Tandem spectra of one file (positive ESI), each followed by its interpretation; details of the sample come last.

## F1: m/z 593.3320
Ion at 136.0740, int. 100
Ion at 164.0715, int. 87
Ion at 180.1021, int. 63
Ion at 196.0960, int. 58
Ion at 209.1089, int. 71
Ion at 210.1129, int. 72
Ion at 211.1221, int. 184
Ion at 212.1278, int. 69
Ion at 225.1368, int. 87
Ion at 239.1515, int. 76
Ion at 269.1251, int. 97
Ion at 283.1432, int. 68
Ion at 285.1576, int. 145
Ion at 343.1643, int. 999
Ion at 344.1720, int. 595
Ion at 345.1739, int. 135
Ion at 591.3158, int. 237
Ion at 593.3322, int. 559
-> Ion C33H45N4O6+, likely [M+H]+ of C33H44N4O6; structure open. This scan alone may not settle the call. Estimated probability 0.82. Retention time: 171 s.
Candidates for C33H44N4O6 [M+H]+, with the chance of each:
  CCC1=C(C)C(=O)NC1CC1=NC(=Cc2[nH]c(CC3NC(=O)C(CC)C3C)c(C)c2CCC(=O)O)C(CCC(=O)O)=C1C (in silico), p=0.10
  CCC=C(C)C(Cc1[nH]c(C=C2N=C(CC3NC(=O)C(C)=C3CC)C(C)=C2CCC(=O)O)c(CCC(=O)O)c1C)NC=O, p=0.03
  other, p=0.87
Fragment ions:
  164.0715: C9H10NO2+
  180.1021: C10H14NO2+
  196.0960: C10H14NO3+
  210.1129: C11H16NO3+
  211.1221: C14H15N2+
  225.1368: C15H17N2+
  269.1251: C11H17N4O4+
  283.1432: C17H19N2O2+
  343.1643: C19H23N2O4+
  344.1720: C19H24N2O4+•
  593.3322: C33H45N4O6+ (precursor)

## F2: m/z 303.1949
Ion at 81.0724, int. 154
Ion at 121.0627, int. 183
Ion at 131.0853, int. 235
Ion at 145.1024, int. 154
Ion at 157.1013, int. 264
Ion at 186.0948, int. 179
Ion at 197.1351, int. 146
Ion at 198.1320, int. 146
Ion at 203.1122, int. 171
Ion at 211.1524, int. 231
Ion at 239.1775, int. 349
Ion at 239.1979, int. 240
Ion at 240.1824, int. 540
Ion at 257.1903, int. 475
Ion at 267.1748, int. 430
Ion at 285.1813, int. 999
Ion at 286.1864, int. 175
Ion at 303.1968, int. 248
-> The ion is C19H27O3+. Some main peaks are unassigned, so the spectrum may be mixed. Retention time: 165 s.

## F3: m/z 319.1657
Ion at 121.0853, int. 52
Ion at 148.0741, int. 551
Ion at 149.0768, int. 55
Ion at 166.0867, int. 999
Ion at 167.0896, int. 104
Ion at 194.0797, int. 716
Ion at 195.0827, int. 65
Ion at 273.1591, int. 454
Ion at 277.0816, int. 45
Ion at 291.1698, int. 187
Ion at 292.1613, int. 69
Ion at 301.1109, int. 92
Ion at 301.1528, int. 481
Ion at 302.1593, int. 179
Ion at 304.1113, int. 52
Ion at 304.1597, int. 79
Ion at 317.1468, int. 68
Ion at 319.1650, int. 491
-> Ion C17H23N2O4+, likely [M+H]+ of C17H22N2O4; structure open. This scan alone may not settle the call. Estimated probability 0.81. Retention time: 167 s.
Candidates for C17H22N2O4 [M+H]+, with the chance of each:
  CCc1c(Cc2[nH]c(C(=O)O)c(C)c2CC)[nH]c(C(=O)O)c1C, p=0.12
  other, p=0.88
Fragment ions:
  121.0853: C5H13O3+
  166.0867: C9H12NO2+
  194.0797: C10H12NO3+
  273.1591: C16H21N2O2+ loss of CH2O2
  291.1698: C16H23N2O3+ loss of CO
  301.1528: C17H21N2O3+ loss of H2O
  319.1650: C17H23N2O4+ (precursor)
